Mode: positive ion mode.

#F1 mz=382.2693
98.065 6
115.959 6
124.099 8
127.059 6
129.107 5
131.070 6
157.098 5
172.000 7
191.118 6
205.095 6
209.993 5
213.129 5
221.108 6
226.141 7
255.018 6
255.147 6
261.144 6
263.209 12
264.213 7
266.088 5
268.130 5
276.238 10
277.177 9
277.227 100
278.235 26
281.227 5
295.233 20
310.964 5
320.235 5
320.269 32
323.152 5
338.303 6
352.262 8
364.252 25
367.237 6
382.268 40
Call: Candidate ion formulas, none certain: C20H36N3O4+ (score 0.12, explains 54%). It comes off at 3.7 min.

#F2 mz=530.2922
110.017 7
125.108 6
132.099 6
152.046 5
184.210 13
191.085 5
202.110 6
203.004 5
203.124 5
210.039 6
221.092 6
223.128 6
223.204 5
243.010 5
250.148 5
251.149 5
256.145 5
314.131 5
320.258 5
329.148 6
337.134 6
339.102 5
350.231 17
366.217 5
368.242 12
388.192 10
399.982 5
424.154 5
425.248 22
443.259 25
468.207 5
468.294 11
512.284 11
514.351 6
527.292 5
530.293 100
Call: Mass differences fit H2O to 512.284, C6H10O5 to 368.242, C6H12O6 to 350.231. Low-mass fragments fit 125.108 C7H13N2+. It comes off at 4.2 min.

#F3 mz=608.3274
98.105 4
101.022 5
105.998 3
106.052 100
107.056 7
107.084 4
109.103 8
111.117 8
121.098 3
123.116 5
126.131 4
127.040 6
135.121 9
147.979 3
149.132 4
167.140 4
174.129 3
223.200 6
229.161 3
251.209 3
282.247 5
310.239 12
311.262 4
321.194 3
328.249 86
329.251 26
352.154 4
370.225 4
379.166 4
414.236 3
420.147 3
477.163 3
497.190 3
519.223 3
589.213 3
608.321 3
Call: Low-mass fragments fit 111.117 C8H15+, 109.103 C8H13+. It comes off at 4.3 min.

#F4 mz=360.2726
95.086 13 C7H11+
98.973 8
101.061 6 C5H9O2+
105.070 50 C8H9+
106.051 100 C3H8NO3+
112.079 6
121.103 21
123.118 9 C9H15+
149.134 9 C11H17+
151.146 7
160.954 7
166.069 6
168.073 6
174.124 9
180.104 6
183.813 6
187.090 8
196.111 8
196.167 8
197.101 9
216.140 8
217.987 7
225.146 6
245.130 6
247.142 7
255.151 9
260.118 6
264.127 6
266.107 8
268.139 10
285.176 6
290.977 6
300.154 7
317.201 6
324.255 23 C19H34NO3+
327.069 7
Call: C19H38NO5+; most likely C19H37NO5 as [M+H]+. No structure assigned. A better scan would help confirm this. Confidence 0.88. It comes off at 4.5 min.
Candidates for C19H37NO5 [M+H]+, with the chance of each: CC(O)C(NC(=O)CCCCCCCCCCCCCCO)C(=O)O (in silico): 0.08 | CCCCCCCCCCCCC(O)CC(=O)NC(C(=O)O)C(C)O (in silico): 0.04 | not listed: 0.88

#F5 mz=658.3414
106.054 4
122.069 4
142.056 4
174.972 7 CH3O10+
303.074 13 C12H15O9+
304.071 7
334.273 5
335.667 5
354.137 4
354.225 5
368.198 6
376.291 5
378.261 17 C20H37NNaO4+
396.269 11
397.264 5
431.196 5 C20H31O10+
473.259 4
496.282 5
522.342 4
530.272 5
539.286 21
540.305 4
552.247 4
557.295 5
566.265 7
596.338 13 C29H51NNaO10+
596.387 6
597.335 6
602.017 5
640.309 8
658.341 100 C30H53NNaO13+ (precursor)
Call: C30H53NNaO13+; most likely C30H53NO13 as [M+Na]+. No structure assigned. This ion alone may not settle the call. Confidence 0.77. It comes off at 4.7 min.

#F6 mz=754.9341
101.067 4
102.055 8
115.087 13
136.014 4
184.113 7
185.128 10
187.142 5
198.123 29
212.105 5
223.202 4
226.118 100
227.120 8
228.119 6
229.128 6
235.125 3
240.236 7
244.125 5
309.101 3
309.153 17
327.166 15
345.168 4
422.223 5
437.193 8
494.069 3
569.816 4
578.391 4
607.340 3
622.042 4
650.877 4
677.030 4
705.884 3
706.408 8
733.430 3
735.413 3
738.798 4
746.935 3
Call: Low-mass fragments fit 115.087 C5H11N2O+, 102.055 C4H8NO2+. It comes off at 5.4 min.

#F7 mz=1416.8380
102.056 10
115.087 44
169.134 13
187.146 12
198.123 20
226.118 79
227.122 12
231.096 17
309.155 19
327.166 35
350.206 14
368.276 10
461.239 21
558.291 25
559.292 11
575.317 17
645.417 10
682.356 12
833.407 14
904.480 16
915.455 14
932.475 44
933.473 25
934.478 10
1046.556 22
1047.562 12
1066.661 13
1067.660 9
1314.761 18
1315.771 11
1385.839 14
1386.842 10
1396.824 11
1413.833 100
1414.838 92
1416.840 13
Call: Mass differences fit CH2O to 1386.842. Low-mass fragments fit 115.087 C5H11N2O+, 102.056 C4H8NO2+. It comes off at 5.9 min.

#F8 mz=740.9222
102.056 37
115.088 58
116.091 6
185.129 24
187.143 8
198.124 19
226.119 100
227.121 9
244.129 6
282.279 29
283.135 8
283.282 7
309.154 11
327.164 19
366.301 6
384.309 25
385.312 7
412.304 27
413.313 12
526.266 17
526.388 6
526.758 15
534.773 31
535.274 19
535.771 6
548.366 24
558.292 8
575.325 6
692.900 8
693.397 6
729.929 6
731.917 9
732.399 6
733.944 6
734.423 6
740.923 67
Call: Low-mass fragments fit 115.088 C5H11N2O+, 102.056 C4H8NO2+. It comes off at 5.9 min.

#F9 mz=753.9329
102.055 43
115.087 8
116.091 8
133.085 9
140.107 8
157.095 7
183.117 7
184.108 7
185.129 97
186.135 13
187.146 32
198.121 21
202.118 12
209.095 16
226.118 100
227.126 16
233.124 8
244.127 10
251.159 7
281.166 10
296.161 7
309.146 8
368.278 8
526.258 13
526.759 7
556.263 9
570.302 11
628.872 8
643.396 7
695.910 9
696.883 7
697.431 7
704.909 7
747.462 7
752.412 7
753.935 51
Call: Low-mass fragments fit 115.087 C5H11N2O+, 102.055 C4H8NO2+. It comes off at 6.0 min.

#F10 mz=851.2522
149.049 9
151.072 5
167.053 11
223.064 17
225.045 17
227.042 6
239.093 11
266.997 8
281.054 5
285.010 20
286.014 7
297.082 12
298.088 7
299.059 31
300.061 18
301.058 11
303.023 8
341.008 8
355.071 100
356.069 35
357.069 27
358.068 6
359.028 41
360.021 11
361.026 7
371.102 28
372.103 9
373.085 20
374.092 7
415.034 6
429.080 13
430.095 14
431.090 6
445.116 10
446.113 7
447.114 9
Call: Reads as siloxane background ion. Confidence 0.95. It comes off at 9.4 min.

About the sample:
Species: Bacillus subtilis
Acquired on: maXis
Sample: genotype: morphotype T; strain: EA-CB0015
Dataset: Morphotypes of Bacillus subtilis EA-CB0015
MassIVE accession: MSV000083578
